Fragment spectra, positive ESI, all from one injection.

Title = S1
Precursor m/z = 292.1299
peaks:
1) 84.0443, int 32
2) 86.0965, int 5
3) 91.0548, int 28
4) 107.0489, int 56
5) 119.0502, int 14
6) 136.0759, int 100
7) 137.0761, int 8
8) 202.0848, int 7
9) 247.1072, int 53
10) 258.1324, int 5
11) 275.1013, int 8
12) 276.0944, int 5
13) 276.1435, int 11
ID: Ion C14H18N3O4+, likely [M+H]+ of C14H17N3O4; structure open. Likely class: Carboxylic acids and derivatives. RT = 0.9 min.
Annotated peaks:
84.0443: C4H6NO+
86.0965: C5H12N+
91.0548: C7H7+
107.0489: C7H7O+
119.0502: C8H7O+
136.0759: C8H10NO+
247.1072: C13H15N2O3+

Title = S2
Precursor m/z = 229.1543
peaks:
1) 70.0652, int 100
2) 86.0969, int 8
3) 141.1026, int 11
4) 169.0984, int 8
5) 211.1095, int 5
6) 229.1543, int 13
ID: Ion C11H21N2O3+, likely [M+H]+ of C11H20N2O3; structure open. Likely class: Carboxylic acids and derivatives. RT = 1.6 min.
Annotated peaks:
70.0652: C4H8N+
86.0969: C5H12N+
141.1026: C7H13N2O+
229.1543: C11H21N2O3+ precursor
Possible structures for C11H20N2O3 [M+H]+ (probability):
Pro-ile, CCC(C)C(NC(=O)C1CCCN1)C(=O)O: 0.33
none of these: 0.67

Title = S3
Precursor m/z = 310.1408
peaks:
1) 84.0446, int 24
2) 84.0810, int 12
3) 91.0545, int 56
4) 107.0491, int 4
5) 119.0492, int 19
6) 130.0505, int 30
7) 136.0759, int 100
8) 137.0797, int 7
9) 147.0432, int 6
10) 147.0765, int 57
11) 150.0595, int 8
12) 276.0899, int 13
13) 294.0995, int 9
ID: [M+H]+ of C14H19N3O5; probably tyrosylglutamine, NC(=O)CCC(NC(=O)C(N)Cc1ccc(O)cc1)C(=O)O or a near isomer. Likely class: Carboxylic acids and derivatives. RT = 0.6 min.
Annotated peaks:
84.0446: C4H6NO+
84.0810: C5H10N+
91.0545: C7H7+
119.0492: C8H7O+
130.0505: C5H8NO3+
136.0759: C8H10NO+
147.0765: C5H11N2O3+
Possible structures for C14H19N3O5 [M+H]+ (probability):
tyrosylglutamine, NC(=O)CCC(NC(=O)C(N)Cc1ccc(O)cc1)C(=O)O: 0.75
none of these: 0.25

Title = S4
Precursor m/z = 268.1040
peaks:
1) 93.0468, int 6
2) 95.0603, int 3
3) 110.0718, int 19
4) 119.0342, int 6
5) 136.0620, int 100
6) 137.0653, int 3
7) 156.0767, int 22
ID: Likely Adenosine, Nc1ncnc2c1ncn2C1OC(CO)C(O)C1O (C10H13N5O4, [M+H]+). Likely class: Purine nucleosides. RT = 0.5 min.
Annotated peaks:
110.0718: C5H8N3+
119.0342: C4H7O4+
136.0620: C5H6N5+ protonated adenine
156.0767: C6H10N3O2+
Possible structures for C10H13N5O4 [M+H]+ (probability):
Adenosine, Nc1ncnc2c1ncn2C1OC(CO)C(O)C1O: 0.85
none of these: 0.15

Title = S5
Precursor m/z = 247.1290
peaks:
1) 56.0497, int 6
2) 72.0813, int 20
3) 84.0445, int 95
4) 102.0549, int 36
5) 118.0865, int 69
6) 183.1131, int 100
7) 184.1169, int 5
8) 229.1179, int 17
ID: [M+H]+ of C10H18N2O5; a weak lead is H-glu-val-oh, CC(C)C(NC(=O)C(N)CCC(=O)O)C(=O)O or something close to it. Likely class: Carboxylic acids and derivatives. RT = 0.8 min.
Annotated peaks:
56.0497: C3H6N+
72.0813: C4H10N+
84.0445: C4H6NO+
102.0549: C4H8NO2+
118.0865: C5H12NO2+
183.1131: C9H15N2O2+
229.1179: C10H17N2O4+
Possible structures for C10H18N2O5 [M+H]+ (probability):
H-glu-val-oh, CC(C)C(NC(=O)C(N)CCC(=O)O)C(=O)O: 0.65
gamma-glutamylvaline, CC(C)C(NC(=O)CCC(N)C(=O)O)C(=O)O: 0.04
none of these: 0.31

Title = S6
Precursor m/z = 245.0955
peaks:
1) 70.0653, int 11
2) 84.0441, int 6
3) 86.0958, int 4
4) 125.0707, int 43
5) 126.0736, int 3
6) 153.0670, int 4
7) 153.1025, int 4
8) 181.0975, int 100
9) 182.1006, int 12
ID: [M+H]+ of C10H16N2O3S; a weak lead is Cyclo(L-Pro-OMet), C[S+]([O-])CCC1NC(=O)C2CCCN2C1=O or something close to it. Likely class: Carboxylic acids and derivatives. RT = 0.8 min.
Annotated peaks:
70.0653: C4H8N+
84.0441: C4H6NO+
86.0958: C5H12N+
125.0707: C6H9N2O+
153.0670: C7H9N2O2+
153.1025: C8H13N2O+
181.0975: C9H13N2O2+
Possible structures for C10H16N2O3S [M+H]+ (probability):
Cyclo(L-Pro-OMet), C[S+]([O-])CCC1NC(=O)C2CCCN2C1=O: 0.62
none of these: 0.38

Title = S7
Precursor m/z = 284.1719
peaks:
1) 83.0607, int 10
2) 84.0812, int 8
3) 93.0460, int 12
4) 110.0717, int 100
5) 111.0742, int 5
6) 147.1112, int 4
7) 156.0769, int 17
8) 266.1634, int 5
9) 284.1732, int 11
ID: [M+H]+ of C12H21N5O3; a weak lead is Histidinyl-Lysine, NCCCCC(NC(=O)C(N)Cc1c[nH]cn1)C(=O)O or something close to it. Likely class: Carboxylic acids and derivatives. RT = 0.4 min.
Annotated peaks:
83.0607: C4H7N2+
84.0812: C5H10N+
110.0717: C5H8N3+
156.0769: C6H10N3O2+
284.1732: C12H22N5O3+ precursor
Possible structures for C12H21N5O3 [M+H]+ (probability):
Histidinyl-Lysine, NCCCCC(NC(=O)C(N)Cc1c[nH]cn1)C(=O)O: 0.33
lysylhistidine, NCCCCC(N)C(=O)NC(Cc1cnc[nH]1)C(=O)O: 0.14
none of these: 0.53

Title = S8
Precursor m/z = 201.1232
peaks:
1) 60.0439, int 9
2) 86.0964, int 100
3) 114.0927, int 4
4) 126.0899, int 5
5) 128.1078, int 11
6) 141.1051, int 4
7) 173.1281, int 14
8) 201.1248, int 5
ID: Ion C9H17N2O3+, likely [M+H]+ of C9H16N2O3; structure open. Likely class: Carboxylic acids and derivatives. RT = 1.4 min.
Annotated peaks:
60.0439: C2H6NO+
86.0964: C5H12N+
128.1078: C7H14NO+
173.1281: C8H17N2O2+
201.1248: C9H17N2O3+ precursor
Possible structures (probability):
CC(C)CC1N=C(O)C(CO)N=C1O as [M+H]+: 0.30
Cyclo-(Ile-Ser), CCC(C)C1NC(=O)C(CO)NC1=O as [M+H]+: 0.14
Serylleucine, CC(C)CC(NC(=O)C(N)CO)C(=O)O as [M+H-H2O]+: 0.05
none of these: 0.51

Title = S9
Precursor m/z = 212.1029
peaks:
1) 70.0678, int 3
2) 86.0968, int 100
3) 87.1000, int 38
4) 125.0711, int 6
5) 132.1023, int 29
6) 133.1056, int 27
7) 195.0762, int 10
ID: Ion C9H14N3O3+, likely [M+H]+ of C9H13N3O3; structure open. RT = 0.7 min.
Annotated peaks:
86.0968: C5H12N+
125.0711: C6H9N2O+
195.0762: C9H11N2O3+
Possible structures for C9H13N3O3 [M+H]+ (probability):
NC(=O)CC1NC(=O)C2CCCN2C1=O (in silico): 0.18
none of these: 0.82

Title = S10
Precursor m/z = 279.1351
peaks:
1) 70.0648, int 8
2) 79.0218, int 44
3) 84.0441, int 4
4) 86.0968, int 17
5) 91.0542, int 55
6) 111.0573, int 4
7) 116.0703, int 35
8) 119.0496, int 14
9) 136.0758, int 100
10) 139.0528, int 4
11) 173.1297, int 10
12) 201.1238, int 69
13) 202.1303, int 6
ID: [M+H]+ of C14H18N2O4; probably tyrosyl-proline, NC(Cc1ccc(O)cc1)C(=O)N1CCCC1C(=O)O or a near isomer. Likely class: Carboxylic acids and derivatives. A better scan would help confirm this. RT = 1.4 min.
Annotated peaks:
70.0648: C4H8N+
86.0968: C5H12N+
91.0542: C7H7+
116.0703: C5H10NO2+
119.0496: C8H7O+
136.0758: C8H10NO+
Possible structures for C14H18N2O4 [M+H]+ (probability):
tyrosyl-proline, NC(Cc1ccc(O)cc1)C(=O)N1CCCC1C(=O)O: 0.70
none of these: 0.30

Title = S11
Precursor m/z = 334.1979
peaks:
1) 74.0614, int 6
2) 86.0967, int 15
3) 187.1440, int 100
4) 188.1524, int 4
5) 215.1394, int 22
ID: Ion C14H28N3O6+, likely [M+H]+ of C14H27N3O6; structure open. RT = 1.3 min.
Annotated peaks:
86.0967: C5H12N+
187.1440: C9H19N2O2+
215.1394: C10H19N2O3+
Possible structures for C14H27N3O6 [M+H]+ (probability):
Thr-Ile-Thr, CCC(C)C(NC(=O)C(N)C(C)O)C(=O)NC(C(=O)O)C(C)O: 0.30
Thr-Leu-Thr, CC(C)CC(NC(=O)C(N)C(C)O)C(=O)NC(C(=O)O)C(C)O: 0.06
Thr-Thr-Ile, CCC(C)C(NC(=O)C(NC(=O)C(N)C(C)O)C(C)O)C(=O)O: 0.04
none of these: 0.60

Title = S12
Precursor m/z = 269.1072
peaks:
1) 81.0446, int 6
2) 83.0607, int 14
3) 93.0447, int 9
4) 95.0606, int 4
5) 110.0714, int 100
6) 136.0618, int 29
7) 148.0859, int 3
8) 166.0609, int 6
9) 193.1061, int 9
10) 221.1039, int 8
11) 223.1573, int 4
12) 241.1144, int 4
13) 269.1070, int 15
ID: Best ion formula, uncertain: C11H17N4O2S+. Likely class: Carboxylic acids and derivatives. RT = 0.7 min.
Annotated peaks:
81.0446: C4H5N2+
83.0607: C4H7N2+
93.0447: C5H5N2+
110.0714: C5H8N3+
166.0609: C7H8N3O2+
221.1039: C10H13N4O2+
269.1070: C11H17N4O2S+ precursor

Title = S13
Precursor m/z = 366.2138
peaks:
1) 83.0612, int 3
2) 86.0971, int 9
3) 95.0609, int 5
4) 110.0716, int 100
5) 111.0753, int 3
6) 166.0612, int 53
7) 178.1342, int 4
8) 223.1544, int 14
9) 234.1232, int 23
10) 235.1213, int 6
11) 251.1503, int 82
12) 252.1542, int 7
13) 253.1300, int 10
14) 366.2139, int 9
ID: [M+H]+ of C17H27N5O4; a weak lead is CC(C)CC(N)C(=O)NC(Cc1cnc[nH]1)C(=O)N1CCCC1C(=O)O or something close to it. RT = 1.1 min.
Annotated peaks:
86.0971: C5H12N+
95.0609: C5H7N2+
110.0716: C5H8N3+
166.0612: C7H8N3O2+
234.1232: C12H16N3O2+
251.1503: C12H19N4O2+
253.1300: C11H17N4O3+
366.2139: C17H28N5O4+ precursor
Possible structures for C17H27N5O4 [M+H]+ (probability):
CC(C)CC(N)C(=O)NC(Cc1cnc[nH]1)C(=O)N1CCCC1C(=O)O: 0.39
CCC(C)C(N)C(=O)NC(Cc1cnc[nH]1)C(=O)N1CCCC1C(=O)O: 0.17
none of these: 0.44

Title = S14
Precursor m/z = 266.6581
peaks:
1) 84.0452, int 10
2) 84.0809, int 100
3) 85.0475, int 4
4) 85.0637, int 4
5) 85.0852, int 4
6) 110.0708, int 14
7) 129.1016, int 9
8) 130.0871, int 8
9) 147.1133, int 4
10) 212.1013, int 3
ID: No confident formula. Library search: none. RT = 0.4 min

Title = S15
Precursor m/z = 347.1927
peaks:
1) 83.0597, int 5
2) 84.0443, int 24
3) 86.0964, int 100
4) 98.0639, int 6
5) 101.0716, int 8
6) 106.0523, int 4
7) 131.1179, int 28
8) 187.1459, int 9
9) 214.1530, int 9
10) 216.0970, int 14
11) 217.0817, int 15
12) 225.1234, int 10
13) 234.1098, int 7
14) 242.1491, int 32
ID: [M+H]+ of C14H26N4O6; a weak lead is Ile-Gln-Ser, CCC(C)C(N)C(=O)NC(CCC(N)=O)C(=O)NC(CO)C(=O)O or something close to it. Likely class: Polypeptides. RT = 0.7 min.
Annotated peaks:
83.0597: C4H7N2+
84.0443: C4H6NO+
86.0964: C5H12N+
101.0716: C4H9N2O+
131.1179: C6H15N2O+
217.0817: C8H13N2O5+
225.1234: C11H17N2O3+
242.1491: C11H20N3O3+
Possible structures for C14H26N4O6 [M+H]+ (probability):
Ile-Gln-Ser, CCC(C)C(N)C(=O)NC(CCC(N)=O)C(=O)NC(CO)C(=O)O: 0.20
Leu-Gln-Ser, CC(C)CC(N)C(=O)NC(CCC(N)=O)C(=O)NC(CO)C(=O)O: 0.12
none of these: 0.68

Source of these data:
MS platform: ESI-qQTOF Impact II
Preparation in this study: Cultures 7 days at 28 C, ethyl acetate extraction; 2 ul injected on BEH C18 column, water/acetonitrile gradient with formic acid; Bruker Impact II QqTOF, positive mode, data-dependent MS/MS.
Extract: ethyl acetate crude extract
Medium: TSB
Run type: medium control
Method: positive mode UPLC-MS/MS
Project: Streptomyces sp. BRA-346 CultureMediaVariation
